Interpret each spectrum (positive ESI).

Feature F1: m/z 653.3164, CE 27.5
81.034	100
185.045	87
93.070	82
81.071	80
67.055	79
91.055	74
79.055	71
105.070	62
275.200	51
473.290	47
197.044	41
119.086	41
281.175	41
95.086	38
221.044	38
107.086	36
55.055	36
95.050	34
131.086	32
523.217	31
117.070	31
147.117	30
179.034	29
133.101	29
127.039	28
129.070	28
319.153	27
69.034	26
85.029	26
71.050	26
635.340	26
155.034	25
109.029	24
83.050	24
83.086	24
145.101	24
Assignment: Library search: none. Formula candidates: C33H49O13+ (90% of fragment height). If right, neutral C33H48O13, [M+H]+. Under C33H49O13+: assigned ions: 523.217 C26H35O11+, 473.290 C28H41O6+, 319.153 C18H23O5+, 281.175 C16H25O4+, 275.200 C18H27O2+, 221.044 C11H9O5+, 197.044 C9H9O5+, 185.045 C8H9O5+, 179.034 C9H7O4+, 155.034 C7H7O4+, 147.117 C11H15+, 145.101 C11H13+, 133.101 C10H13+, 131.086 C10H11+, 129.070 C10H9+, 127.039 C6H7O3+, 119.086 C9H11+, 117.070 C9H9+, 109.029 C6H5O2+, 107.086 C8H11+, 105.070 C8H9+, 95.086 C7H11+, 95.050 C6H7O+, 93.070 C7H9+, 91.055 C7H7+, 85.029 C4H5O2+, 83.086 C6H11+, 83.050 C5H7O+, 81.071 C6H9+, 81.034 C5H5O+, 79.055 C6H7+, 71.050 C4H7O+, 69.034 C4H5O+, 67.055 C5H7+, 55.055 C4H7+.

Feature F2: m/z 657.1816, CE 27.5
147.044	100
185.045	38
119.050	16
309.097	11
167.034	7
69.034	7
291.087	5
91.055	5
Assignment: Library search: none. Formula candidates: C32H33O15+ (94% of fragment height). If right, neutral C32H32O15, [M+H]+. Under C32H33O15+: assigned ions: 309.097 C15H17O7+, 291.087 C15H15O6+, 185.045 C8H9O5+, 167.034 C8H7O4+, 147.044 C9H7O2+, 119.050 C8H7O+, 91.055 C7H7+, 69.034 C4H5O+.

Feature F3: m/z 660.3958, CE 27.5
463.306	100 "C27H43O6+"
81.071	47 "C6H9+"
269.175	46 "C15H25O4+"
67.055	35 "C5H7+"
93.071	33 "C7H9+"
79.055	21 "C6H7+"
107.086	20 "C8H11+"
149.133	16 "C11H17+"
95.086	12 "C7H11+"
69.071	12 "C5H9+"
91.055	11 "C7H7+"
85.029	10 "C4H5O2+"
121.102	10 "C9H13+"
57.034	9 "C3H5O+"
83.086	9 "C6H11+"
61.029	8 "C2H5O2+"
55.055	8 "C4H7+"
133.101	8 "C10H13+"
195.138	8 "C12H19O2+"
159.117	7 "C12H15+"
91.040	7 "C3H7O3+"
97.065	6 "C6H9O+"
117.070	6 "C9H9+"
135.117	6 "C10H15+"
97.029	6 "C5H5O2+"
105.070	6 "C8H9+"
131.086	5 "C10H11+"
336.262	5
81.034	4 "C5H5O+"
111.081	4 "C7H11O+"
Assignment: Ion C33H58NO12+, likely [M+NH4]+ of C33H54O12; structure open. Estimated probability 0.81.

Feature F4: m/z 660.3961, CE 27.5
463.306	100 "C27H43O6+"
269.175	60 "C15H25O4+"
81.071	43 "C6H9+"
93.071	29 "C7H9+"
67.055	29 "C5H7+"
79.055	19 "C6H7+"
107.086	17 "C8H11+"
195.138	11 "C12H19O2+"
91.055	11 "C7H7+"
133.102	10 "C10H13+"
95.086	10 "C7H11+"
149.133	10 "C11H17+"
83.086	9 "C6H11+"
69.071	9 "C5H9+"
55.055	7 "C4H7+"
117.070	7 "C9H9+"
135.117	7 "C10H15+"
121.102	7 "C9H13+"
159.117	6 "C12H15+"
131.086	5 "C10H11+"
57.034	5 "C3H5O+"
97.065	5 "C6H9O+"
105.070	4 "C8H9+"
Assignment: Ion C33H58NO12+, likely [M+NH4]+ of C33H54O12; structure open. Estimated probability 0.81.

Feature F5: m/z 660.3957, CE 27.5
463.306	100 "C27H43O6+"
269.175	50 "C15H25O4+"
81.071	40 "C6H9+"
93.071	31 "C7H9+"
67.055	30 "C5H7+"
79.055	18 "C6H7+"
107.086	18 "C8H11+"
149.133	17 "C11H17+"
69.071	11 "C5H9+"
121.102	10 "C9H13+"
95.086	10 "C7H11+"
91.055	9 "C7H7+"
83.086	9 "C6H11+"
159.117	8 "C12H15+"
195.138	7 "C12H19O2+"
57.034	7 "C3H5O+"
97.065	6 "C6H9O+"
55.055	6 "C4H7+"
135.117	5 "C10H15+"
131.086	5 "C10H11+"
133.101	5 "C10H13+"
105.070	5 "C8H9+"
117.070	4 "C9H9+"
Assignment: Ion C33H58NO12+, likely [M+NH4]+ of C33H54O12; structure open. Estimated probability 0.81.

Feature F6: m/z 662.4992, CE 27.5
67.055	100 "C5H7+"
81.071	97 "C6H9+"
93.071	74 "C7H9+"
79.055	72 "C6H7+"
91.055	68 "C7H7+"
95.086	60 "C7H11+"
87.045	57 "C4H7O2+"
335.259	57 "C21H35O3+"
105.070	50 "C8H9+"
107.086	48 "C8H11+"
55.055	47 "C4H7+"
119.086	41 "C9H11+"
69.071	40 "C5H9+"
121.101	34 "C9H13+"
133.101	30 "C10H13+"
609.451	27 "C39H61O5+ loss of 2 H2O + NH3"
131.086	26 "C10H11+"
490.361	26
491.373	24 "C30H51O5+"
109.102	23 "C8H13+"
83.086	23 "C6H11+"
97.102	22 "C7H13+"
145.102	22 "C11H13+"
135.117	22 "C10H15+"
349.238	21 "C21H33O4+"
57.071	19 "C4H9+"
227.128	19 "C12H19O4+"
275.201	17 "C18H27O2+"
351.252	16 "C21H35O4+"
159.117	15 "C12H15+"
257.190	13 "C18H25O+"
147.117	13 "C11H15+"
117.070	12 "C9H9+"
95.049	11 "C6H7O+"
143.086	10 "C11H11+"
564.435	10
Assignment: Tentative composition C39H68NO7+. Estimated probability 0.59.

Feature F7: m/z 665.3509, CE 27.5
665.351	100 "C33H54NaO12+ (precursor)"
453.210	15 "C21H34NaO9+"
81.071	7 "C6H9+"
67.055	5 "C5H7+"
93.071	5 "C7H9+"
85.029	3 "C4H5O2+"
149.133	3 "C11H17+"
79.055	3 "C6H7+"
61.029	3 "C2H5O2+"
97.029	3 "C5H5O2+"
107.086	3 "C8H11+"
91.055	2 "C7H7+"
69.034	2 "C4H5O+"
95.086	2 "C7H11+"
81.034	2 "C5H5O+"
91.040	2 "C3H7O3+"
73.029	2 "C3H5O2+"
235.131	2 "C12H20NaO3+"
121.101	2 "C9H13+"
83.086	2 "C6H11+"
243.085	2 "C9H16NaO6+"
57.034	1 "C3H5O+"
69.071	1 "C5H9+"
109.102	1 "C8H13+"
159.117	1 "C12H15+"
101.024	1 "C4H5O3+"
133.102	1 "C10H13+"
55.055	1 "C4H7+"
131.086	1 "C10H11+"
105.070	1 "C8H9+"
119.086	1 "C9H11+"
97.065	1 "C6H9O+"
99.045	1 "C5H7O2+"
117.071	1 "C9H9+"
127.039	1 "C6H7O3+"
83.050	1 "C5H7O+"
Assignment: Ion C33H54NaO12+, likely [M+Na]+ of C33H54O12; structure open. Estimated probability 0.78.

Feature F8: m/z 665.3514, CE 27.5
665.351	100 "C33H54NaO12+ (precursor)"
453.210	13 "C21H34NaO9+"
81.071	7 "C6H9+"
67.055	6 "C5H7+"
93.071	5 "C7H9+"
85.029	4 "C4H5O2+"
61.029	4 "C2H5O2+"
79.055	4 "C6H7+"
97.029	4 "C5H5O2+"
91.040	3 "C3H7O3+"
107.086	3 "C8H11+"
69.034	3 "C4H5O+"
133.102	3 "C10H13+"
91.055	3 "C7H7+"
73.029	3 "C3H5O2+"
105.070	2 "C8H9+"
95.087	2 "C7H11+"
121.101	2 "C9H13+"
149.133	2 "C11H17+"
83.086	2 "C6H11+"
81.034	2 "C5H5O+"
69.071	2 "C5H9+"
55.055	2 "C4H7+"
195.139	2 "C12H19O2+"
235.132	2 "C12H20NaO3+"
243.085	2 "C9H16NaO6+"
95.050	1 "C6H7O+"
101.024	1 "C4H5O3+"
109.102	1 "C8H13+"
119.086	1 "C9H11+"
127.039	1 "C6H7O3+"
159.117	1 "C12H15+"
117.071	1 "C9H9+"
57.034	1 "C3H5O+"
131.086	1 "C10H11+"
97.065	1 "C6H9O+"
Assignment: Ion C33H54NaO12+, likely [M+Na]+ of C33H54O12; structure open. Estimated probability 0.78.

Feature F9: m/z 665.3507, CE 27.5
665.351	100 "C33H54NaO12+ (precursor)"
453.210	17 "C21H34NaO9+"
81.071	6 "C6H9+"
67.055	5 "C5H7+"
93.071	4 "C7H9+"
85.029	4 "C4H5O2+"
97.029	3 "C5H5O2+"
107.086	3 "C8H11+"
61.029	3 "C2H5O2+"
79.055	3 "C6H7+"
81.034	2 "C5H5O+"
91.040	2 "C3H7O3+"
91.055	2 "C7H7+"
73.029	2 "C3H5O2+"
69.034	2 "C4H5O+"
95.086	2 "C7H11+"
109.102	2 "C8H13+"
121.102	2 "C9H13+"
243.085	2 "C9H16NaO6+"
83.086	2 "C6H11+"
149.133	1 "C11H17+"
127.039	1 "C6H7O3+"
159.117	1 "C12H15+"
235.132	1 "C12H20NaO3+"
105.071	1 "C8H9+"
133.101	1 "C10H13+"
131.086	1 "C10H11+"
269.176	1 "C15H25O4+"
83.050	1 "C5H7O+"
95.050	1 "C6H7O+"
97.066	1 "C6H9O+"
55.055	1 "C4H7+"
69.071	1 "C5H9+"
99.045	1 "C5H7O2+"
101.024	1 "C4H5O3+"
119.086	1 "C9H11+"
Assignment: Ion C33H54NaO12+, likely [M+Na]+ of C33H54O12; structure open. Estimated probability 0.78.

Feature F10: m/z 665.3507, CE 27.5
665.351	100 "C33H54NaO12+ (precursor)"
453.209	15 "C21H34NaO9+"
81.071	6 "C6H9+"
67.055	5 "C5H7+"
93.071	5 "C7H9+"
85.029	4 "C4H5O2+"
61.029	4 "C2H5O2+"
97.029	4 "C5H5O2+"
107.086	4 "C8H11+"
79.055	3 "C6H7+"
149.133	3 "C11H17+"
91.040	3 "C3H7O3+"
73.029	2 "C3H5O2+"
69.034	2 "C4H5O+"
91.055	2 "C7H7+"
243.084	2 "C9H16NaO6+"
81.034	2 "C5H5O+"
95.086	2 "C7H11+"
133.101	2 "C10H13+"
55.055	2 "C4H7+"
195.139	2 "C12H19O2+"
235.130	2 "C12H20NaO3+"
83.086	2 "C6H11+"
101.024	1 "C4H5O3+"
121.102	1 "C9H13+"
127.039	1 "C6H7O3+"
131.086	1 "C10H11+"
159.117	1 "C12H15+"
69.071	1 "C5H9+"
117.070	1 "C9H9+"
105.070	1 "C8H9+"
109.101	1 "C8H13+"
57.034	1 "C3H5O+"
99.045	1 "C5H7O2+"
109.029	1 "C6H5O2+"
269.175	1 "C15H25O4+"
Assignment: Ion C33H54NaO12+, likely [M+Na]+ of C33H54O12; structure open. Estimated probability 0.78.

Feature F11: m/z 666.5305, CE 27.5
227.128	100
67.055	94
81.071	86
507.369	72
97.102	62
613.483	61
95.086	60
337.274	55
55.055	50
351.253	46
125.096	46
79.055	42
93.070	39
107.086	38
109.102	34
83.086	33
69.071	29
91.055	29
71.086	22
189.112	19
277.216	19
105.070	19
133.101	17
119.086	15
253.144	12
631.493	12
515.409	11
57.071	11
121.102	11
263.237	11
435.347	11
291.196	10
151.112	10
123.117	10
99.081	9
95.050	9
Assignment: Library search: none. Formula: undetermined. Losses from the precursor: H2O + NH3 to 631.493. Low-mass fragments fit 151.112 C10H15O+, 133.101 C10H13+, 125.096 C8H13O+, 123.117 C9H15+, 121.102 C9H13+, 119.086 C9H11+, 109.102 C8H13+, 107.086 C8H11+, 105.070 C8H9+, 99.081 C6H11O+, 97.102 C7H13+, 95.086 C7H11+, 95.050 C6H7O+, 93.070 C7H9+, 91.055 C7H7+, 83.086 C6H11+, 81.071 C6H9+, 79.055 C6H7+, 71.086 C5H11+. Often a marker: 91.055 (benzyl or tropylium); isomers are possible.

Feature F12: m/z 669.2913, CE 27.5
669.292	100 "C37H41N4O8+ (precursor)"
549.250	23
609.271	17 "C35H37N4O6+ loss of C2H4O2"
521.257	10
435.220	7 "C28H27N4O+"
449.196	5 "C27H29O6+"
581.277	5 "C34H37N4O5+ loss of C3H4O3"
433.208	5 "C21H29N4O6+"
407.226	4
463.211	4 "C28H31O6+"
434.212	4 "C30H28NO2+"
462.204	4 "C26H28N3O5+"
421.203	4
419.182	3 "C21H27N2O7+"
405.165	3
447.180	2 "C27H27O6+"
461.190	2 "C35H25O+"
391.194	2
420.191	2 "C24H26N3O4+"
393.207	2
475.214	2
69.937	1
535.235	1
436.225	1
447.225	1 "C22H31N4O6+"
448.191	1 "C30H26NO3+"
405.210	1
423.219	1
464.220	1
392.201	1 "C28H26NO+"
522.230	1 "C33H32NO5+"
577.245	1 "C34H33N4O5+ loss of C3H8O3"
Assignment: Tentative composition C37H41N4O8+. Estimated probability 0.70.

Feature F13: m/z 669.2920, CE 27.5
669.292	100 "C37H41N4O8+ (precursor)"
609.271	17 "C35H37N4O6+ loss of C2H4O2"
433.204	11 "C28H25N4O+"
521.259	7
449.196	7
435.220	6 "C28H27N4O+"
434.213	5 "C30H28NO2+"
549.251	4
407.225	4
419.186	3
421.204	3 "C27H25N4O+"
522.226	3 "C28H32N3O7+"
523.232	3
463.213	3
581.279	2
405.164	2
493.229	2
420.194	2
535.236	2
447.220	2 "C29H27N4O+"
567.230	1
580.267	1 "C31H38N3O8+ loss of C6H3N"
509.222	1 "C35H29N2O2+"
391.192	1
464.223	1 "C31H30NO3+"
505.224	1
393.207	1
610.273	1
565.244	1 "C33H33N4O5+"
67.055	1 "C5H7+"
79.055	1 "C6H7+"
418.177	1 "C24H24N3O4+"
462.206	1 "C31H28NO3+"
495.237	1
91.055	1 "C7H7+"
93.071	1 "C7H9+"
Assignment: Ion C37H41N4O8+, likely [M+H]+ of C37H40N4O8; structure open. Estimated probability 0.70.

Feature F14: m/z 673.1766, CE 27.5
185.045	100 "C8H9O5+"
109.029	45 "C6H5O2+"
127.039	27 "C6H7O3+"
99.008	25 "C4H3O3+"
69.034	22 "C4H5O+"
85.029	21 "C4H5O2+"
261.061	21 "C10H13O8+"
167.034	19 "C8H7O4+"
97.029	19 "C5H5O2+"
229.086	13 "C14H13O3+"
281.081	12 "C17H13O4+"
309.076	11 "C18H13O5+"
263.071	10 "C17H11O3+"
107.050	9 "C7H7O+"
327.086	9 "C18H15O6+"
81.034	8 "C5H5O+"
145.050	8 "C6H9O4+"
243.050	7 "C10H11O7+"
123.044	7 "C7H7O2+"
225.039	7 "C10H9O6+"
99.045	6 "C5H7O2+"
149.024	6 "C8H5O3+"
209.045	6 "C10H9O5+"
253.086	5 "C16H13O3+"
119.049	5 "C8H7O+"
235.076	5 "C16H11O2+"
Assignment: Tentative composition C32H33O16+. Estimated probability 0.76.

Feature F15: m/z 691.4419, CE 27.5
81.071	100 "C6H9+"
67.055	91 "C5H7+"
93.071	80 "C7H9+"
529.390	79 "C33H53O5+"
335.258	61 "C21H35O3+"
79.055	61 "C6H7+"
95.086	50 "C7H11+"
91.055	43 "C7H7+"
107.086	43 "C8H11+"
55.055	36 "C4H7+"
81.034	35 "C5H5O+"
69.071	31 "C5H9+"
519.369	31 "C31H51O6+"
121.102	29 "C9H13+"
105.070	27 "C8H9+"
269.175	25 "C15H25O4+"
135.117	24 "C10H15+"
83.050	23 "C5H7O+"
83.086	21 "C6H11+"
149.133	21 "C11H17+"
109.102	20 "C8H13+"
57.034	19 "C3H5O+"
119.086	19 "C9H11+"
97.029	18 "C5H5O2+"
131.086	18 "C10H11+"
117.070	18 "C9H9+"
69.034	17 "C4H5O+"
159.118	17 "C12H15+"
133.102	16 "C10H13+"
413.219	14 "C21H33O8+"
145.101	13 "C11H13+"
673.434	12 "C39H61O9+ loss of H2O"
95.050	11 "C6H7O+"
97.065	11 "C6H9O+"
147.117	11 "C11H15+"
111.044	10 "C6H7O2+"
Assignment: Tentative composition C39H63O10+. Estimated probability 0.56.

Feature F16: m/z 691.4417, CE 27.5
519.369	100 "C31H51O6+"
81.071	90 "C6H9+"
67.055	88 "C5H7+"
93.071	71 "C7H9+"
95.086	54 "C7H11+"
91.055	53 "C7H7+"
79.055	52 "C6H7+"
69.071	39 "C5H9+"
55.055	37 "C4H7+"
105.070	35 "C8H9+"
107.086	34 "C8H11+"
135.117	30 "C10H15+"
121.102	30 "C9H13+"
269.175	30 "C15H25O4+"
81.034	27 "C5H5O+"
145.101	26 "C11H13+"
83.086	24 "C6H11+"
283.154	23 "C15H23O5+"
119.086	22 "C9H11+"
673.432	22 "C39H61O9+ loss of H2O"
109.102	21 "C8H13+"
69.034	21 "C4H5O+"
117.070	21 "C9H9+"
133.101	20 "C10H13+"
131.086	20 "C10H11+"
163.112	20 "C11H15O+"
227.128	19 "C12H19O4+"
57.034	18 "C3H5O+"
529.390	17 "C33H53O5+"
69.924	16
98.985	16
311.260	16 "C19H35O3+"
159.118	16 "C12H15+"
147.117	15 "C11H15+"
691.442	15 "C39H63O10+ (precursor)"
95.050	14 "C6H7O+"
Assignment: Tentative composition C39H63O10+. Estimated probability 0.56.

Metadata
Study organism: Pleuropterus multiflorus
Instrument: Q Exactive
Data set: Reference metabolome of Pleuropterus multiflorus, several tissues, redundant spectra removed
